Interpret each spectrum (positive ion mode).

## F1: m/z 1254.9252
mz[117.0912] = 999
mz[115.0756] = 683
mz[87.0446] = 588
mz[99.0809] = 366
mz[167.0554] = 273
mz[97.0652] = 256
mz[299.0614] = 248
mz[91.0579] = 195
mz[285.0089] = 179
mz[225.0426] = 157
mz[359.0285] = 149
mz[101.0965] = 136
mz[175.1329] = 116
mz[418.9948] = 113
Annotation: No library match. No formula scored well. Small ions: 117.0912 C6H13O2+, 115.0756 C6H11O2+, 101.0965 C6H13O+, 99.0809 C6H11O+, 97.0652 C6H9O+, 87.0446 C4H7O2+. RT 72.1 min.

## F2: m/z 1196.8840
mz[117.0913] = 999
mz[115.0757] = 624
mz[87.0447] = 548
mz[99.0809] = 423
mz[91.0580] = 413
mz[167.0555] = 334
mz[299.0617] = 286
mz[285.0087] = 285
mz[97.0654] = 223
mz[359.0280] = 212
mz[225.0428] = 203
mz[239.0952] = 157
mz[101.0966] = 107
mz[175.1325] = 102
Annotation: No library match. No formula scored well. Small ions: 117.0913 C6H13O2+, 115.0757 C6H11O2+, 101.0966 C6H13O+, 99.0809 C6H11O+, 97.0654 C6H9O+, 87.0447 C4H7O2+. RT 72.3 min.

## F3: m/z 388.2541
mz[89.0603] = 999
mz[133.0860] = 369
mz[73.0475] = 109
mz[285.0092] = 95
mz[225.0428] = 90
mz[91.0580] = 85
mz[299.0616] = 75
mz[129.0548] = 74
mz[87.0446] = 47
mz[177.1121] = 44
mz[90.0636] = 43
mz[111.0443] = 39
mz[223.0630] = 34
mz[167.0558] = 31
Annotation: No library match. No formula scored well. Small ions: 129.0548 C6H9O3+, 89.0603 C4H9O2+. Often a marker: 89.0603 (polyethylene glycol unit); isomers are possible. RT 72.1 min.

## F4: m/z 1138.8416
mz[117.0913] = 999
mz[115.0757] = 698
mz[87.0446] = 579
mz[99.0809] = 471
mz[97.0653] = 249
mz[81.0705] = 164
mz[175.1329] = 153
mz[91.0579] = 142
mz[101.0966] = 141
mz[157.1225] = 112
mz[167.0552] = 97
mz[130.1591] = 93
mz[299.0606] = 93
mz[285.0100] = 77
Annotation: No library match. No formula scored well. Small ions: 130.1591 C8H20N+, 117.0913 C6H13O2+, 115.0757 C6H11O2+, 101.0966 C6H13O+, 99.0809 C6H11O+, 97.0653 C6H9O+, 87.0446 C4H7O2+, 81.0705 C6H9+. RT 72.3 min.

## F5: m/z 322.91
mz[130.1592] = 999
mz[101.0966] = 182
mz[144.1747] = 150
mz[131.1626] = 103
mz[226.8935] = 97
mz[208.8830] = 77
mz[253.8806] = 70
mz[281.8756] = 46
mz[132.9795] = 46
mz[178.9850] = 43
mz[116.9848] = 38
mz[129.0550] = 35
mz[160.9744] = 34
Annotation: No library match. No formula scored well. Small ions: 101.0966 C6H13O+. RT 72.3 min.

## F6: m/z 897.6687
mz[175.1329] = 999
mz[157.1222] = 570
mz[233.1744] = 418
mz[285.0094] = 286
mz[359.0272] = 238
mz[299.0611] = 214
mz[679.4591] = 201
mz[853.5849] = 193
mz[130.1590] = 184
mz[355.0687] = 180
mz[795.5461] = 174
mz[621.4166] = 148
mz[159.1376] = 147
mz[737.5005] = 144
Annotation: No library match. No formula scored well. Small ions: 130.1590 C8H20N+. RT 72.1 min.

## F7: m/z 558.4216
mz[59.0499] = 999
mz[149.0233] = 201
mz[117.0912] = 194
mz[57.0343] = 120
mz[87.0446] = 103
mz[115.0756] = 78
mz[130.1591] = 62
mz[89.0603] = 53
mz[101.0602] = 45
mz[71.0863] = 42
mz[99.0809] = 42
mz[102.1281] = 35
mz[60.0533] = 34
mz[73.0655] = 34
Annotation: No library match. No formula scored well. Small ions: 130.1591 C8H20N+, 117.0912 C6H13O2+, 115.0756 C6H11O2+, 89.0603 C4H9O2+, 87.0446 C4H7O2+, 59.0499 C3H7O+, 57.0343 C3H5O+. RT 72.1 min.

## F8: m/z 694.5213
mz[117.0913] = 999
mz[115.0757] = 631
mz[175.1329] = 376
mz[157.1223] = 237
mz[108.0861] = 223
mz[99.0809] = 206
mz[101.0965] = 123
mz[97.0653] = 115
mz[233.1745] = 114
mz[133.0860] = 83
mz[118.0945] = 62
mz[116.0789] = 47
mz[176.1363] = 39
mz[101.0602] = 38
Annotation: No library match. No formula scored well. Small ions: 117.0913 C6H13O2+, 115.0757 C6H11O2+, 101.0965 C6H13O+, 99.0809 C6H11O+, 97.0653 C6H9O+. RT 72.1 min.

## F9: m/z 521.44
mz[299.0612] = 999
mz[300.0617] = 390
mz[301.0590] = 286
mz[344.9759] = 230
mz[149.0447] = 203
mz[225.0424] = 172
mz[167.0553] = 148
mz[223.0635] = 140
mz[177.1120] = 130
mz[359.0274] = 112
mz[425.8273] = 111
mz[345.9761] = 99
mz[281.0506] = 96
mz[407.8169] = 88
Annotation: Likely siloxane background ion. RT 72.1 min.

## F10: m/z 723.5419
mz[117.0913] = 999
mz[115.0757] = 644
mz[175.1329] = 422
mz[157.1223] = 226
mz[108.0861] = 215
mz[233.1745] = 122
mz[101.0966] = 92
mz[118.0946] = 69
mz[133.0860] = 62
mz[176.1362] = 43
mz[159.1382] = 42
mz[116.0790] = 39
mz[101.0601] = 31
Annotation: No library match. No formula scored well. Small ions: 117.0913 C6H13O2+, 115.0757 C6H11O2+, 101.0966 C6H13O+. RT 72.3 min.

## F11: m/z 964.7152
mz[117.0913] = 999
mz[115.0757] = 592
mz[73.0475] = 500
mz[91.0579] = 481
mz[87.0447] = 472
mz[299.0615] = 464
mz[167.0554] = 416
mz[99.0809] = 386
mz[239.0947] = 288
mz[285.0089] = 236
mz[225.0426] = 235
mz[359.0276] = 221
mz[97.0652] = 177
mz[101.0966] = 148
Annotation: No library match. No formula scored well. Small ions: 117.0913 C6H13O2+, 115.0757 C6H11O2+, 101.0966 C6H13O+, 99.0809 C6H11O+, 97.0652 C6H9O+, 87.0447 C4H7O2+. RT 72.1 min.

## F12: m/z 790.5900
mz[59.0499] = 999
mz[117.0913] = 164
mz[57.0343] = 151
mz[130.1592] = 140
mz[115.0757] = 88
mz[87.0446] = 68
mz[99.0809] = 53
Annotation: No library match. No formula scored well. Small ions: 130.1592 C8H20N+, 117.0913 C6H13O2+, 115.0757 C6H11O2+, 99.0809 C6H11O+, 87.0446 C4H7O2+, 59.0499 C3H7O+, 57.0343 C3H5O+. RT 72.1 min.

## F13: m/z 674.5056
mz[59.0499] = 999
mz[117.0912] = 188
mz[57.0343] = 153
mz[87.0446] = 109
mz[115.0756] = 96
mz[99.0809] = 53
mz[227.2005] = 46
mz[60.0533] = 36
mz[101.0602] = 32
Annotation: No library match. No formula scored well. Small ions: 117.0912 C6H13O2+, 115.0756 C6H11O2+, 99.0809 C6H11O+, 87.0446 C4H7O2+, 59.0499 C3H7O+, 57.0343 C3H5O+. RT 72.1 min.

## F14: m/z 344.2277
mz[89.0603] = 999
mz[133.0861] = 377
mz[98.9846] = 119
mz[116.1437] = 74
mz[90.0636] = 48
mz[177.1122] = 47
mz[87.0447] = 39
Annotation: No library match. No formula scored well. Small ions: 116.1437 C7H18N+, 89.0603 C4H9O2+. Often a marker: 89.0603 (polyethylene glycol unit); isomers are possible. RT 72.1 min.

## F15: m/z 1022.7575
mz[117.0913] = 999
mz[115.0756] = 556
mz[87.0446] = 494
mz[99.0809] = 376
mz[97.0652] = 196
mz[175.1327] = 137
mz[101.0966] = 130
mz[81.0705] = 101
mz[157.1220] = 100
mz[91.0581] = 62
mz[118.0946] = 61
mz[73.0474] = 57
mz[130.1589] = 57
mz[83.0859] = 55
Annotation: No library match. No formula scored well. Small ions: 117.0913 C6H13O2+, 115.0756 C6H11O2+, 101.0966 C6H13O+, 99.0809 C6H11O+, 97.0652 C6H9O+, 87.0446 C4H7O2+, 83.0859 C6H11+, 81.0705 C6H9+. RT 72.3 min.

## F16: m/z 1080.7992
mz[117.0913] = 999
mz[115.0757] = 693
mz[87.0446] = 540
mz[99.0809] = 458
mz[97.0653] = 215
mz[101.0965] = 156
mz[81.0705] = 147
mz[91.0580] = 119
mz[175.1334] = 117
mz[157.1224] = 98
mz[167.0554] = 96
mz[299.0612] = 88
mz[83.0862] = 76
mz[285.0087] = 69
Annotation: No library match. No formula scored well. Small ions: 117.0913 C6H13O2+, 115.0757 C6H11O2+, 101.0965 C6H13O+, 99.0809 C6H11O+, 97.0653 C6H9O+, 87.0446 C4H7O2+, 83.0862 C6H11+, 81.0705 C6H9+. RT 72.3 min.

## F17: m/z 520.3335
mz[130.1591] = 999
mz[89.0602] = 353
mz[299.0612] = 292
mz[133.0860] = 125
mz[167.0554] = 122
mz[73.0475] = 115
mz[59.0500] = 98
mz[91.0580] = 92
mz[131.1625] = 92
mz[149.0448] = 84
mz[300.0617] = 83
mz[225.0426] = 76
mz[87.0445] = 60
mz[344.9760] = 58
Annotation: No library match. No formula scored well. Small ions: 130.1591 C8H20N+, 89.0602 C4H9O2+, 87.0445 C4H7O2+, 59.0500 C3H7O+. Often a marker: 89.0602 (polyethylene glycol unit); isomers are possible. RT 72.2 min.

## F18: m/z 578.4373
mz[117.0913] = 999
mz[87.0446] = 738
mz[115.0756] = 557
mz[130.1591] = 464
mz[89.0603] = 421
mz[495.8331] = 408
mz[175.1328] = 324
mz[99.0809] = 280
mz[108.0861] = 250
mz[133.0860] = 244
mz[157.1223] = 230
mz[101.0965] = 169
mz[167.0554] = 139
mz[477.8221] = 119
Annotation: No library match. No formula scored well. Small ions: 130.1591 C8H20N+, 117.0913 C6H13O2+, 115.0756 C6H11O2+, 101.0965 C6H13O+, 99.0809 C6H11O+, 89.0603 C4H9O2+, 87.0446 C4H7O2+. Often a marker: 89.0603 (polyethylene glycol unit); isomers are possible. RT 72.1 min.

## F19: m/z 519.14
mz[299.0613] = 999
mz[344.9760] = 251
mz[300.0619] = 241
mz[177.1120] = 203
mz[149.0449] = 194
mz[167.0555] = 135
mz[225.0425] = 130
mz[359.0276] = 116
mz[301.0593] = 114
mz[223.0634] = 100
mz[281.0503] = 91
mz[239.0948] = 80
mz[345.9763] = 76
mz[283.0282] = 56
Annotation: Likely siloxane background ion. RT 72.3 min.

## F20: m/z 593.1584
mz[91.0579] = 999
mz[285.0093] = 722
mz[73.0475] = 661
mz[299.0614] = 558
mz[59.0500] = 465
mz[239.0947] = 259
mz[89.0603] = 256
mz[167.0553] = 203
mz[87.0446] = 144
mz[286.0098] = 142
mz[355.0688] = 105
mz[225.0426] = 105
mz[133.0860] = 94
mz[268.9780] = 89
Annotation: Likely siloxane background ion. RT 72.3 min.

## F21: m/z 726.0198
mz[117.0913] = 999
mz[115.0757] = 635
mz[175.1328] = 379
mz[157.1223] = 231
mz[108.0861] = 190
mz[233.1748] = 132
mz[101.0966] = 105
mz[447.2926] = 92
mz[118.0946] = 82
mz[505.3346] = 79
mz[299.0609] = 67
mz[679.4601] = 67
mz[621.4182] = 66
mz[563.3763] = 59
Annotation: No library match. No formula scored well. Small ions: 117.0913 C6H13O2+, 115.0757 C6H11O2+, 101.0966 C6H13O+. RT 72.3 min.

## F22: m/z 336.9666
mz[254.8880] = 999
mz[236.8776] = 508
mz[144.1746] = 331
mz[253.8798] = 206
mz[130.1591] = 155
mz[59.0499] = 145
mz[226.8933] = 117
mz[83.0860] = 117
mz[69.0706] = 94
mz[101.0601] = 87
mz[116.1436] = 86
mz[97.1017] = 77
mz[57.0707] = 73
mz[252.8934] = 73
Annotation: Likely inorganic or metal-containing ion. RT 72.1 min.

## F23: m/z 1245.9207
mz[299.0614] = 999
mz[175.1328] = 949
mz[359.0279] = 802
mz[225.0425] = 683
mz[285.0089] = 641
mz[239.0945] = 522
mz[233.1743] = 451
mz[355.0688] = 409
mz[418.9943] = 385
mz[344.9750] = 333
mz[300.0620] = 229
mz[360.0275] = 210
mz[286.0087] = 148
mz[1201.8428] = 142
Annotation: Likely siloxane background ion. RT 72.2 min.

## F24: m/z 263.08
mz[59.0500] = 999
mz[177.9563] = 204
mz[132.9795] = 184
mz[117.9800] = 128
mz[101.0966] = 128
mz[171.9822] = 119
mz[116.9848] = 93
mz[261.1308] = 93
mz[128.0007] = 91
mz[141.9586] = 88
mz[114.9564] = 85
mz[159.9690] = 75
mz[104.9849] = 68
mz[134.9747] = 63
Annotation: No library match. No formula scored well. Small ions: 101.0966 C6H13O+, 59.0500 C3H7O+. RT 72.3 min.

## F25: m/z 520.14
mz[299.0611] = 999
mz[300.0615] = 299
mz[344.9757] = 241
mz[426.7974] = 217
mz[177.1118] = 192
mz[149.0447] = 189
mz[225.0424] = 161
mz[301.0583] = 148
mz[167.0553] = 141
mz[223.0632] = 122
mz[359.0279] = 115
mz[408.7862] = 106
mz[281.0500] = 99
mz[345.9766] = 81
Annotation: Likely siloxane background ion. RT 72.2 min.

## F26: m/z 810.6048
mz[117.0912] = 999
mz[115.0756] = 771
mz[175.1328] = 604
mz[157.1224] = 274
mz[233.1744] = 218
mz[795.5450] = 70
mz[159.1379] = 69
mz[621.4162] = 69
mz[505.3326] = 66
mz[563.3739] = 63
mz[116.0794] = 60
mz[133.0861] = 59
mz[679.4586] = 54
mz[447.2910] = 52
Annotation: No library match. No formula scored well. Small ions: 133.0861 C6H13O3+, 117.0912 C6H13O2+, 115.0756 C6H11O2+. RT 72.2 min.

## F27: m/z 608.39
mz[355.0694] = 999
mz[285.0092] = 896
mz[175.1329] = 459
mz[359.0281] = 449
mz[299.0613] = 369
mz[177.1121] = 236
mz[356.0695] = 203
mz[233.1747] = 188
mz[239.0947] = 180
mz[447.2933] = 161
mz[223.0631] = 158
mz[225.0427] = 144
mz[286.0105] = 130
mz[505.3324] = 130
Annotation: Likely siloxane background ion. RT 72.0 min.

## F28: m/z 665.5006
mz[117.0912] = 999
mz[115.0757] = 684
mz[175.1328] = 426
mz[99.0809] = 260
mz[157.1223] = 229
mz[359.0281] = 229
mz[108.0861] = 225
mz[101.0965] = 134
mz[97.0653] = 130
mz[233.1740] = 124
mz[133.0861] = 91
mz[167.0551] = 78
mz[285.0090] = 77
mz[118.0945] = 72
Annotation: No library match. No formula scored well. Small ions: 133.0861 C6H13O3+, 117.0912 C6H13O2+, 115.0757 C6H11O2+, 101.0965 C6H13O+, 99.0809 C6H11O+, 97.0653 C6H9O+. RT 72.3 min.

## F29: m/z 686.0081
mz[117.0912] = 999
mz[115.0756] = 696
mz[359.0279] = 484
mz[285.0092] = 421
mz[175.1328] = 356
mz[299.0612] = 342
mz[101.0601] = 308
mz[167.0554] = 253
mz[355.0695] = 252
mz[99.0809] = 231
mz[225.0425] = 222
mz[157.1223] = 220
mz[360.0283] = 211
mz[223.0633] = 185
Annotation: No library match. No formula scored well. Small ions: 117.0912 C6H13O2+, 115.0756 C6H11O2+, 101.0601 C5H9O2+, 99.0809 C6H11O+. RT 72.2 min.

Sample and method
Source: Theonella swinhoei
Instrument: Q Exactive
Preparation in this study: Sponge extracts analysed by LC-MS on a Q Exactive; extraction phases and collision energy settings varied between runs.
Data set: Theonella swinhoei (white chemotype)
Accession: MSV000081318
